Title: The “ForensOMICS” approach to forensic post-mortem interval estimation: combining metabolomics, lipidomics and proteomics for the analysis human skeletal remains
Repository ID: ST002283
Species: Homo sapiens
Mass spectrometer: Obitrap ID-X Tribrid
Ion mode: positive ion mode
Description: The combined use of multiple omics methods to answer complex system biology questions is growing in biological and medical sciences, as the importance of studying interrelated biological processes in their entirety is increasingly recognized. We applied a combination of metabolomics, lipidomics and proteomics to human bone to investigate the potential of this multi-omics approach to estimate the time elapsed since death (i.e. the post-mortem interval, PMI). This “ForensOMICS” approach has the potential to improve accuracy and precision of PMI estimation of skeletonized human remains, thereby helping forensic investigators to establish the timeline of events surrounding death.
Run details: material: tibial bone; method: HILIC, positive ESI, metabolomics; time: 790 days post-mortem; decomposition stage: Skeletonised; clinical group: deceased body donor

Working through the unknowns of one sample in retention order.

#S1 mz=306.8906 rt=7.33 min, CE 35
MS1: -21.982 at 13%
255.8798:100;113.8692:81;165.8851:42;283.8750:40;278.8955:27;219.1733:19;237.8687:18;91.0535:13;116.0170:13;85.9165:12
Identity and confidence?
Reads as inorganic or metal-containing ion. Estimated probability 0.80.

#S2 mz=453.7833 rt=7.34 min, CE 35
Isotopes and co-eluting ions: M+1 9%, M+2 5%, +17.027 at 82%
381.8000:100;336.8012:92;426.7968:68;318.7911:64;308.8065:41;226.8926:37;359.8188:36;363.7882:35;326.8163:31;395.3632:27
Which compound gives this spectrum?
Reads as inorganic or metal-containing ion. Estimated probability 0.80.

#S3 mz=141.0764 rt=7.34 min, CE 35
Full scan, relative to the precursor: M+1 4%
72.0440:100 (C3H6NO+ (loss of C2H3N3));141.0764:78 (precursor);116.9713:50;60.0552:37;57.9345:27;98.9606:17;54.0335:15 (C3H4N+ (loss of C2H5N3O));65.0106:11
Best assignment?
Best ion formula, uncertain: C5H9N4O+. Estimated probability 0.68.

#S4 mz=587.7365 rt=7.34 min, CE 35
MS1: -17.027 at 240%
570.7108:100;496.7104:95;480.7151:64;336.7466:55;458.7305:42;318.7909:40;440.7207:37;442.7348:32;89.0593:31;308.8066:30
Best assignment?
Reads as inorganic or metal-containing ion. Estimated probability 0.80.

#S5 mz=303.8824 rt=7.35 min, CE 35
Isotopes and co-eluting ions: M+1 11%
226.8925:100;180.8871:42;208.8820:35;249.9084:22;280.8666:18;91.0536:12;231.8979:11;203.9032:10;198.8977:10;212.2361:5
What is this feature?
Reads as inorganic or metal-containing ion. Estimated probability 0.80.

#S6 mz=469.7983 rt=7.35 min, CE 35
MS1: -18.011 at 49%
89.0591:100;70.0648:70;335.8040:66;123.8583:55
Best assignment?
Reads as inorganic or metal-containing ion. A better scan would help confirm this. Estimated probability 0.78.

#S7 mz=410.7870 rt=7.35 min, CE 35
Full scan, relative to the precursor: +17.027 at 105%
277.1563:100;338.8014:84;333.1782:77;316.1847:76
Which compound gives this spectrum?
Reads as inorganic or metal-containing ion. A better scan would help confirm this. Estimated probability 0.78.

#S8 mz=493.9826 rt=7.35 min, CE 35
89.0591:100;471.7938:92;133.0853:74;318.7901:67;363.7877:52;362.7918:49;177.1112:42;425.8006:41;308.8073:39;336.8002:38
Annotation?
No confident formula. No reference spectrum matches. The spectrum may be mixed.

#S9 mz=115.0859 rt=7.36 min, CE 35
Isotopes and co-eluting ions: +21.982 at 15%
115.0859:100 (precursor);97.0755:26 (C5H9N2+ (loss of H2O));54.0335:22 (C3H4N+ (loss of C2H7NO));56.0492:20 (C3H6N+ (loss of C2H5NO));70.0648:19 (C4H8N+ (loss of CH3NO));55.0539:15 (C4H7+ (loss of CH4N2O));84.0203:14;67.0179:13;92.9378:13
Which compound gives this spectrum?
Ion C5H11N2O+, likely [M+H]+ of C5H10N2O; structure open. Estimated probability 0.89.

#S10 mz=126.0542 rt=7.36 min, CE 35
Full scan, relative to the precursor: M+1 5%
126.0543:100 (precursor);81.0330:10 (C5H5O+ (loss of CH3NO));84.9592:10;53.0382:8 (C4H5+ (loss of C2H3NO2));108.0437:7 (C6H6NO+ (loss of H2O));56.9644:6;71.0124:6 (C3H3O2+ (loss of C3H5N));80.0490:6 (C5H6N+ (loss of CH2O2));56.0491:5 (C3H6N+ (loss of C3H2O2));55.0538:3 (C4H7+ (loss of C2HNO2))
What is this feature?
Ion C6H8NO2+, likely [M+H]+ of C6H7NO2; structure open. Estimated probability 0.79.
Structure candidates for C6H7NO2 [M+H]+, most likely first: 9% 7-methyl-4H-1,4-oxazepin-5-one, CC1=CC(=O)NC=CO1; 6% 2-methyl-4H-1,4-oxazepin-5-one, CC1=CNC(=O)C=CO1; 4% Cc1occc(=O)c1N (in silico); 3% 2-methyl-1,4-oxazepin-6-ol, CC1=CN=CC(O)=CO1; 3% Cc1c(N)occc1=O (in silico); 75% something else

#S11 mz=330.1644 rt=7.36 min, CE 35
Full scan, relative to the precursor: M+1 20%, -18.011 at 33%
120.0801:100 (C8H10N+);121.0834:77;86.0959:53 (C5H12N+);106.0493:39 (C3H8NO3+);98.9836:26;84.0439:19 (C4H6NO+);115.0861:17 (C5H11N2O+);197.1276:16 (C10H17N2O2+);311.2956:14;154.0215:13
Identity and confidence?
Composition C14H24N3O6+; not identified further. A better scan would help confirm this. Estimated probability 0.98.

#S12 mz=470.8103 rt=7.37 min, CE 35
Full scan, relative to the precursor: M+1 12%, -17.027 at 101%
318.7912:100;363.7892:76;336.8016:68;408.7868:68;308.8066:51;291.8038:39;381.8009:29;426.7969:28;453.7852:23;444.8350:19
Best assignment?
Reads as inorganic or metal-containing ion. Estimated probability 0.80.

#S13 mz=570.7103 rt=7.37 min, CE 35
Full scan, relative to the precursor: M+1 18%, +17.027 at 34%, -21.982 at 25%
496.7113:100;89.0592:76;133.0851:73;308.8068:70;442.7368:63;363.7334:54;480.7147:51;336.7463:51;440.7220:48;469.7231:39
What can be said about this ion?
Reads as inorganic or metal-containing ion. Estimated probability 0.65.

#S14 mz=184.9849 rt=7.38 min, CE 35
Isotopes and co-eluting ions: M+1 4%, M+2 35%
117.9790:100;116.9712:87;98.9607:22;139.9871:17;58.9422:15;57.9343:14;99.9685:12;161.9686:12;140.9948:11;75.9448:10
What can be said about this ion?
Reads as inorganic or metal-containing ion. Estimated probability 0.80.

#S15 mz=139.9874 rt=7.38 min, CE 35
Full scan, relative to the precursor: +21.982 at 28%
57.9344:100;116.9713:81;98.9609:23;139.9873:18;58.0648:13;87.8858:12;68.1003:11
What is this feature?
Reads as inorganic or metal-containing ion. Estimated probability 0.80.

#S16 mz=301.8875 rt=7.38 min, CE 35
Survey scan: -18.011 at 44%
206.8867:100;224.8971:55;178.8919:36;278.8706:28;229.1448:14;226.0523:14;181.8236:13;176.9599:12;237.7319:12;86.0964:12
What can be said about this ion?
Reads as inorganic or metal-containing ion. Estimated probability 0.80.

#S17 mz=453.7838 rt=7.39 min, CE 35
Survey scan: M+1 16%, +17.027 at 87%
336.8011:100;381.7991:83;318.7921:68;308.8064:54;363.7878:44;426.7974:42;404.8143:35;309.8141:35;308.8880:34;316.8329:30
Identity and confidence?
Reads as inorganic or metal-containing ion. Estimated probability 0.80.

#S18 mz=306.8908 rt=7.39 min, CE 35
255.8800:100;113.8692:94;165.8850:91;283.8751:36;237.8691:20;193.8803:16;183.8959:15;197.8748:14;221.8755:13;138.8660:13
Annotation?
Reads as inorganic or metal-containing ion. Estimated probability 0.80.

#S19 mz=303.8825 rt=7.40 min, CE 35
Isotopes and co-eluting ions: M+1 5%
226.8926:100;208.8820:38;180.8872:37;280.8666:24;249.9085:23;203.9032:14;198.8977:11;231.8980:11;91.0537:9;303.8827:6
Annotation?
Reads as inorganic or metal-containing ion. Estimated probability 0.80.

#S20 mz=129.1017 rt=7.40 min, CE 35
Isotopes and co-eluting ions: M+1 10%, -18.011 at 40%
72.0803:100 (C4H10N+ (loss of C2H3NO));129.1015:40 (precursor);84.0805:7 (C5H10N+ (loss of CH3NO));50.8985:5;125.1660:4;122.9619:4
What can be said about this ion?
Ion C6H13N2O+, likely [M+H]+ of C6H12N2O; structure open. Estimated probability 0.73.
Structure candidates for C6H12N2O [M+H]+, most likely first: 28% 2-amino-1-pyrrolidin-1-ylethanone, NCC(=O)N1CCCC1; 4% 2-amino-1-(3-methylazetidin-1-yl)ethanone, CC1CN(C(=O)CN)C1; 68% something else

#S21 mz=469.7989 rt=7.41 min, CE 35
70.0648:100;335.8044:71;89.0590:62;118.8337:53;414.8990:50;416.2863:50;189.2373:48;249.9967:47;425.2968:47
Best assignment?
Reads as inorganic or metal-containing ion. A better scan would help confirm this. Estimated probability 0.78. The spectrum may be mixed.

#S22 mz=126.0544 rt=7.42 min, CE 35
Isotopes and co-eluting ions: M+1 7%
126.0544:100 (precursor);84.9592:9;53.0383:8 (C4H5+ (loss of C2H3NO2));71.0124:7 (C3H3O2+ (loss of C3H5N));56.0491:6 (C3H6N+ (loss of C3H2O2));56.9645:6;81.0331:6 (C5H5O+ (loss of CH3NO));108.0438:5 (C6H6NO+ (loss of H2O));80.0490:5 (C5H6N+ (loss of CH2O2));70.0647:4 (C4H8N+ (loss of C2O2))
Best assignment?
Ion C6H8NO2+, likely [M+H]+ of C6H7NO2; structure open. Estimated probability 0.78.
Structure candidates for C6H7NO2 [M+H]+, most likely first: 9% 7-methyl-4H-1,4-oxazepin-5-one, CC1=CC(=O)NC=CO1; 6% 2-methyl-4H-1,4-oxazepin-5-one, CC1=CNC(=O)C=CO1; 4% Cc1occc(=O)c1N (in silico); 3% 2-methyl-1,4-oxazepin-6-ol, CC1=CN=CC(O)=CO1; 3% Cc1c(N)occc1=O (in silico); 75% something else

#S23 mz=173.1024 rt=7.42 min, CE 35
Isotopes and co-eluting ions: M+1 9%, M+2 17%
141.0763:100 (C5H9N4O+ (loss of CH4O));142.0605:53 (C5H8N3O2+ (loss of CH5N));113.0704:43 (C5H9N2O+ (loss of CH4N2O));86.0596:41 (C4H8NO+ (loss of C2H5N3O));114.0543:36 (C5H8NO2+ (loss of CH5N3));69.0331:31 (C4H5O+);72.0440:28 (C3H6NO+);128.0813:27 (C5H10N3O+ (loss of CH3NO));60.0552:26;66.0753:14
What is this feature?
Ion C6H13N4O2+, likely [M+H]+ of C6H12N4O2; structure open. Estimated probability 0.72.

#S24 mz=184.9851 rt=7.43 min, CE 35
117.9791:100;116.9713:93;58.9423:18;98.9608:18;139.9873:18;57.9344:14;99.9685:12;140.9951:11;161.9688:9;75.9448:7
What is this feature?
Reads as inorganic or metal-containing ion. Estimated probability 0.80.

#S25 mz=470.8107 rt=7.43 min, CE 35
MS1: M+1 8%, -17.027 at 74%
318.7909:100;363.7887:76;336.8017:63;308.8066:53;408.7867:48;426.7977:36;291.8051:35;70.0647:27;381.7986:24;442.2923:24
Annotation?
Reads as inorganic or metal-containing ion. Estimated probability 0.80.

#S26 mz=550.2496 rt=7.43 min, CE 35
136.0749:100 (C8H10NO+);89.0591:63 (C4H9O2+);133.0851:29 (C6H13O3+);223.1066:23 (C11H15N2O3+);429.2124:18;301.2773:11;284.1274:11 (C17H18NO3+);151.9168:9
Best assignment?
Best ion formula, uncertain: C25H36N5O9+. Estimated probability 0.51. The spectrum may be mixed.

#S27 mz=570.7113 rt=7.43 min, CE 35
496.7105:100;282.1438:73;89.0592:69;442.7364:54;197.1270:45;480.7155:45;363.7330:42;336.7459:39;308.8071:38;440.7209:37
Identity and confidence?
Reads as inorganic or metal-containing ion. Estimated probability 0.80. The spectrum may be mixed.

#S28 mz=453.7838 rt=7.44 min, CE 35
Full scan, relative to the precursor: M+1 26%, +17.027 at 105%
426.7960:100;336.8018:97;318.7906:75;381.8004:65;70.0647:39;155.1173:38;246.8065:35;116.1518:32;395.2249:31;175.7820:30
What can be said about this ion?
Reads as inorganic or metal-containing ion. A better scan would help confirm this. Estimated probability 0.78.

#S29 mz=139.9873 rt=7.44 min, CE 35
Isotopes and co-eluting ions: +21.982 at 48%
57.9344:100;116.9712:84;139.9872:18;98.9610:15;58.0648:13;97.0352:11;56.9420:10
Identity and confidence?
Reads as inorganic or metal-containing ion. Estimated probability 0.80.

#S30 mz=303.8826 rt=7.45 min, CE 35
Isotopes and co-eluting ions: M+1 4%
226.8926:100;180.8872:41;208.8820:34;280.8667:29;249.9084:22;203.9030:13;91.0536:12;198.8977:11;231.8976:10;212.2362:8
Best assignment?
Reads as inorganic or metal-containing ion. Estimated probability 0.80.
